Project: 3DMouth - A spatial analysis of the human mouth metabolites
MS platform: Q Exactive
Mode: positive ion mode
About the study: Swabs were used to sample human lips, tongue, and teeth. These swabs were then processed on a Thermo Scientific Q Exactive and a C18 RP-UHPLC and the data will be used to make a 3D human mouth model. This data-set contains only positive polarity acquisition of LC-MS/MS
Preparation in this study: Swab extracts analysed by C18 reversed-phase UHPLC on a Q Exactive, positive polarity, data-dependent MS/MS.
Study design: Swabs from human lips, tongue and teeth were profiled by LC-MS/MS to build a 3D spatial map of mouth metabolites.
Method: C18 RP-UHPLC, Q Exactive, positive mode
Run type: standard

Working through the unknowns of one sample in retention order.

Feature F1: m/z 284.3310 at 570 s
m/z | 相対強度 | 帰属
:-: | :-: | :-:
81.0709 | 0.01 | 
83.0860 | 0.03 | C6H11+
85.1025 | 0.02 | 
95.0868 | 0.02 | 
97.1027 | 0.02 | 
99.0807 | 0.05 | 
102.1293 | 0.02 | 
110.0723 | 0.01 | 
116.9734 | 0.02 | 
172.2082 | 0.02 | 
184.2082 | 0.01 | 
186.2214 | 0.25 | C12H28N+
187.2249 | 0.03 | 
198.2221 | 0.01 | 
228.8966 | 0.01 | 
233.8995 | 0.05 | 
238.8824 | 0.02 | 
243.1382 | 0.01 | 
251.9138 | 0.01 | 
261.8940 | 0.04 | 
284.3303 | 1.00 | C19H42N+ (precursor)
-> Best ion formula, uncertain: C19H42N+. A better scan would help confirm this.

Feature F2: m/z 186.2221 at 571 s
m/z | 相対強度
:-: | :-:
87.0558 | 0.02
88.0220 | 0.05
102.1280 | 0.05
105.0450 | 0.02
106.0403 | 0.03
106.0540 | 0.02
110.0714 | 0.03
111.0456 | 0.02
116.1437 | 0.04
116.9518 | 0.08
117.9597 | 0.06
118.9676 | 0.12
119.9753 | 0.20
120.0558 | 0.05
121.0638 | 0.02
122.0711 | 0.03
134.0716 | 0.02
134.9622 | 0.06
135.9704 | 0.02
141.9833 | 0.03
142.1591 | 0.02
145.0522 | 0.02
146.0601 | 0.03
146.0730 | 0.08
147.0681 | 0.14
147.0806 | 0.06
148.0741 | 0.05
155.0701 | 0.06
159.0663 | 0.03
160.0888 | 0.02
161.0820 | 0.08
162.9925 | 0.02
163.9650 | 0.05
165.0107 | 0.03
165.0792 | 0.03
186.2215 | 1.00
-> Best ion formula, uncertain: C12H28N+. May be an in-source fragment.

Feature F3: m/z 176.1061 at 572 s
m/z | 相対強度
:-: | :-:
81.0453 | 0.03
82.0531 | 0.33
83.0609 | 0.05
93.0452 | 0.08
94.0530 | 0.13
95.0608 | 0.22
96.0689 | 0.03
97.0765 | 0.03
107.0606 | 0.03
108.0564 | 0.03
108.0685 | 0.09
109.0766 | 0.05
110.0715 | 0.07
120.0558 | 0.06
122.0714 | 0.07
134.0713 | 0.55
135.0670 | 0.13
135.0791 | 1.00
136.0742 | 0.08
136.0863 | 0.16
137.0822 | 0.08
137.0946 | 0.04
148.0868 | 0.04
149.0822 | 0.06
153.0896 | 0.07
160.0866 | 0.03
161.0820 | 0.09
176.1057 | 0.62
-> Fragments with one fitting formula: 149.0822 C7H9N4+, 137.0822 C6H9N4+, 135.0670 C6H7N4+, 134.0713 C7H8N3+, 122.0714 C6H8N3+, 120.0558 C6H6N3+, 110.0715 C5H8N3+.

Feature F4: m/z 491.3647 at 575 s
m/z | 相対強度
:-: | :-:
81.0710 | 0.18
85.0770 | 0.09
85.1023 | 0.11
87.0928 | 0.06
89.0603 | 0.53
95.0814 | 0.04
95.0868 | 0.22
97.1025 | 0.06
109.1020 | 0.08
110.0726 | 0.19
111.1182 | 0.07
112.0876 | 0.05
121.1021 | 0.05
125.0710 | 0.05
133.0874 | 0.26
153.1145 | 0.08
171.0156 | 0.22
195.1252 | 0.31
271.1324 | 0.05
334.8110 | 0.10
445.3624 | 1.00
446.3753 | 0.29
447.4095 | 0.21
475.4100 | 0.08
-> Fragments with one fitting formula: 125.0710 C6H9N2O+, 109.1020 C8H13+, 89.0603 C4H9O2+. Possible markers: 89.0603 (polyethylene glycol unit).

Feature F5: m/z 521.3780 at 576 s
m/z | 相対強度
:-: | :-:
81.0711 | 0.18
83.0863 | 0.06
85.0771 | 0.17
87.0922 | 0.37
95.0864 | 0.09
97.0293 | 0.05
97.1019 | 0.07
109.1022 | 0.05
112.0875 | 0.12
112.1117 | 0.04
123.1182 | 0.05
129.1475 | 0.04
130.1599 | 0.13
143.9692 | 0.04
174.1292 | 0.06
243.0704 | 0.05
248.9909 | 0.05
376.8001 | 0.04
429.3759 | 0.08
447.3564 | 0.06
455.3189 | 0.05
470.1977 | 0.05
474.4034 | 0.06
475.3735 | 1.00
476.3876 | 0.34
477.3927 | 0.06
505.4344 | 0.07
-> Losses from the precursor: CH2O2 to 475.3735. Fragments with one fitting formula: 97.1019 C7H13+, 87.0922 C4H11N2+, 83.0863 C6H11+.

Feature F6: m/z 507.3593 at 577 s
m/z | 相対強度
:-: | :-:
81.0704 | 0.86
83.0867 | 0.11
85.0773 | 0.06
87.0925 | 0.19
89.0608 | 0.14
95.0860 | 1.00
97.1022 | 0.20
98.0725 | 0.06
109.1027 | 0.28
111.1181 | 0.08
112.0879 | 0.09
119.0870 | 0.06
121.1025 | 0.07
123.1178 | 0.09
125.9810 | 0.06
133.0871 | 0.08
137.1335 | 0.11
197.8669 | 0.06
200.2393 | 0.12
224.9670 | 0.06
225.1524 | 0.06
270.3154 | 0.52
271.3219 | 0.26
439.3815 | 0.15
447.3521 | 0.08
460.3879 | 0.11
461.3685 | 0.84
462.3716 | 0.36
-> Fragments with one fitting formula: 95.0860 C7H11+, 81.0704 C6H9+.

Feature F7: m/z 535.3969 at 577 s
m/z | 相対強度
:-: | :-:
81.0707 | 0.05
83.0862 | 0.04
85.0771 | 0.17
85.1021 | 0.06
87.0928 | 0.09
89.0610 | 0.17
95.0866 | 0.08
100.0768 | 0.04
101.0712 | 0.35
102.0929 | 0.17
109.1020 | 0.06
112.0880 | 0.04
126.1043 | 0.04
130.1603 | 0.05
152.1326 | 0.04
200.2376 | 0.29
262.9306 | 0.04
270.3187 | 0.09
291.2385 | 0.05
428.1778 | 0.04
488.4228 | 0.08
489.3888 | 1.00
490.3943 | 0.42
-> Fragments with one fitting formula: 109.1020 C8H13+, 101.0712 C4H9N2O+.

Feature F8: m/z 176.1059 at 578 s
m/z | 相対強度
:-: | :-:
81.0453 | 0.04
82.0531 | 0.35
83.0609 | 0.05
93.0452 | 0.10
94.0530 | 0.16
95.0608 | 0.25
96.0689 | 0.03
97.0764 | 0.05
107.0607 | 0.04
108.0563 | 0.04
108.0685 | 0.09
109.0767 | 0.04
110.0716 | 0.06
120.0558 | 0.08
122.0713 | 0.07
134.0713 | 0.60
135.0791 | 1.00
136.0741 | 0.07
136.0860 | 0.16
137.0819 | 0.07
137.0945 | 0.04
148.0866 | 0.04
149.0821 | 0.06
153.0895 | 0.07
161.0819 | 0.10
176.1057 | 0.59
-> Fragments with one fitting formula: 149.0821 C7H9N4+, 134.0713 C7H8N3+, 122.0713 C6H8N3+, 120.0558 C6H6N3+, 110.0716 C5H8N3+.

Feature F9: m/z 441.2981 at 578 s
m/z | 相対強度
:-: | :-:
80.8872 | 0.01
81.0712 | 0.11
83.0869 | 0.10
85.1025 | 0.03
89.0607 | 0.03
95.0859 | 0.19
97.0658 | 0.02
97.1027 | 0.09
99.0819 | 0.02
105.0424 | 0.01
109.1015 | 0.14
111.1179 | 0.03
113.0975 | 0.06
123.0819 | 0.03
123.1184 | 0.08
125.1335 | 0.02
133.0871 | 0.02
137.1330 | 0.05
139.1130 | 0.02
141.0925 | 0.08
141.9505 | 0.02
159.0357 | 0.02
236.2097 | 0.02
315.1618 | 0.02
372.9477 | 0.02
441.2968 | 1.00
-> Ion formula C26H42NaO4+; adduct and structure open. A better scan would help confirm this.

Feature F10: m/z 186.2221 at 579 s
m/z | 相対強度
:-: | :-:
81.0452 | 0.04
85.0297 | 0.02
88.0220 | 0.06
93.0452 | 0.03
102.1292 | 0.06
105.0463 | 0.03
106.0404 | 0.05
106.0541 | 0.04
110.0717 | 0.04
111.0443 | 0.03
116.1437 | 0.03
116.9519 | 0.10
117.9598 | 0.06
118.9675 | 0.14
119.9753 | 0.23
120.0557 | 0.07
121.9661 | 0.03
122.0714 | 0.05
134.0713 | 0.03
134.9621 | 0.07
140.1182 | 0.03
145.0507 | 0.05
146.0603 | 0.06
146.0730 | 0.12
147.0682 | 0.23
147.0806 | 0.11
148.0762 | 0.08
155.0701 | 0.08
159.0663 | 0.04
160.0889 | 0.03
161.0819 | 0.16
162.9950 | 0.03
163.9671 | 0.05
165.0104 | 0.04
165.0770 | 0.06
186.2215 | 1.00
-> Best ion formula, uncertain: C12H28N+. May be an in-source fragment. Much of the strong signal is not assigned to this ion.

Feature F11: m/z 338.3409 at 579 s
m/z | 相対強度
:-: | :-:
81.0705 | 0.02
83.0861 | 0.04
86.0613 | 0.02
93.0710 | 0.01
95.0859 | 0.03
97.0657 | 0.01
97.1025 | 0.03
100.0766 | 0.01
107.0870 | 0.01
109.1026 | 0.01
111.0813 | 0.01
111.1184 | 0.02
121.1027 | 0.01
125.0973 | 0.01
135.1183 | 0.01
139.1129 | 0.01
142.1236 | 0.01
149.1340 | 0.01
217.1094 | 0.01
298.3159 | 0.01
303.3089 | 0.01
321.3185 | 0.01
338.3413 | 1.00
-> Ion formula C22H44NO+; adduct and structure open. A better scan would help confirm this.

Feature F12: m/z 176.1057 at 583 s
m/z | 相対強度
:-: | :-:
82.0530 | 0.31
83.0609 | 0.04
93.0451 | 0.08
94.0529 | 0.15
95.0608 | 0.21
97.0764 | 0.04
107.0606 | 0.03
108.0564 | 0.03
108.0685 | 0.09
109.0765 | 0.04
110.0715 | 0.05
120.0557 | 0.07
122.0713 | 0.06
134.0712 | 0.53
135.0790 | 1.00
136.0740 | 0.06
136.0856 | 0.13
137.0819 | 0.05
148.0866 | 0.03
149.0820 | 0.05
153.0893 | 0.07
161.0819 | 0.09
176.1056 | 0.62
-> Fragments with one fitting formula: 134.0712 C7H8N3+, 122.0713 C6H8N3+, 120.0557 C6H6N3+, 110.0715 C5H8N3+.

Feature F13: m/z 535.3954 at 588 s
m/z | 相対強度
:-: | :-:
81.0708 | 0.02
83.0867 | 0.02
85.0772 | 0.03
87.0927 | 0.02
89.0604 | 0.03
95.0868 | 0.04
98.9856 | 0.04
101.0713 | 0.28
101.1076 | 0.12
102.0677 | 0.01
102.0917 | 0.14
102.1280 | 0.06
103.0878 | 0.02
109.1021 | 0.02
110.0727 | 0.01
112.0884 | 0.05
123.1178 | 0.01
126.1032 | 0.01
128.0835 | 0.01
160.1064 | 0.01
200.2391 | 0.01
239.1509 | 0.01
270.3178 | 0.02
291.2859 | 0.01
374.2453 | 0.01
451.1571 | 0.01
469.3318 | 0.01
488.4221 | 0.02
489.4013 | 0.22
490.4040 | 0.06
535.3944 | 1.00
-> Ranked ion formulas (unconfirmed): C27H55N2O8+ (score 0.09, explains 54%). Fragments with one fitting formula: 102.1280 C6H16N+, 102.0917 C5H12NO+, 101.1076 C5H13N2+, 101.0713 C4H9N2O+, 89.0604 C4H9O2+.

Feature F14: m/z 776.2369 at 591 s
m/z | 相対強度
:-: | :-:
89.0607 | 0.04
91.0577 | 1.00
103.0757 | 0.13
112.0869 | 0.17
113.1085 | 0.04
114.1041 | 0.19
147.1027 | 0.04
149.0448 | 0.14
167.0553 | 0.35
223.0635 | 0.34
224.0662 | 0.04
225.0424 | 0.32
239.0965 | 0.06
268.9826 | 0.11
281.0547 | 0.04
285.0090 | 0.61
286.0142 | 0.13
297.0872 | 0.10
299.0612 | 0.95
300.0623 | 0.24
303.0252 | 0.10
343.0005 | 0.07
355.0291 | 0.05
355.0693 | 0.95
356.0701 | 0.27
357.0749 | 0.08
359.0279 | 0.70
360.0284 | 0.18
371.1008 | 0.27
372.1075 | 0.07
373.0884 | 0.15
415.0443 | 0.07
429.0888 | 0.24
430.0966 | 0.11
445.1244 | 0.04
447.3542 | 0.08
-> Reads as siloxane background ion.

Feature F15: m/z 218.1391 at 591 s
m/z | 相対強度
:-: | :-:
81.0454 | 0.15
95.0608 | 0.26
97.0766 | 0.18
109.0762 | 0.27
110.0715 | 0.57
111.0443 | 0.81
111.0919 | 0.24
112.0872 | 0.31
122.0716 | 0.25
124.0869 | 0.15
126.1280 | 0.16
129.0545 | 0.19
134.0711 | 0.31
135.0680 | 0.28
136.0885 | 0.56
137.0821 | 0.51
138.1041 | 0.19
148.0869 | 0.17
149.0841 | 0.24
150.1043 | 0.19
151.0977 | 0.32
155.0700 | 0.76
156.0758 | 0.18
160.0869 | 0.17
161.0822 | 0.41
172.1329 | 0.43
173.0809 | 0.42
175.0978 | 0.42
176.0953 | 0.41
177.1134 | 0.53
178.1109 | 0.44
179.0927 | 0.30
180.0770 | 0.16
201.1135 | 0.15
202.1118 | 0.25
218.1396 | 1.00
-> Best ion formula, uncertain: C10H20NO4+. A better scan would help confirm this.

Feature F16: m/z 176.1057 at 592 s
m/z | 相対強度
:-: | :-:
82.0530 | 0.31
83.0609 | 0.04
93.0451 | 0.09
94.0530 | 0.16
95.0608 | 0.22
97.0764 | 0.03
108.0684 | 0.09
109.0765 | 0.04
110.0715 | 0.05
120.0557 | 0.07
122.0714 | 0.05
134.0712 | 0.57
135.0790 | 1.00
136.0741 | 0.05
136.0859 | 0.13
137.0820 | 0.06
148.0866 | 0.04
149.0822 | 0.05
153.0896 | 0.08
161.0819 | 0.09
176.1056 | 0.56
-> Fragments with one fitting formula: 134.0712 C7H8N3+, 122.0714 C6H8N3+, 120.0557 C6H6N3+, 110.0715 C5H8N3+.
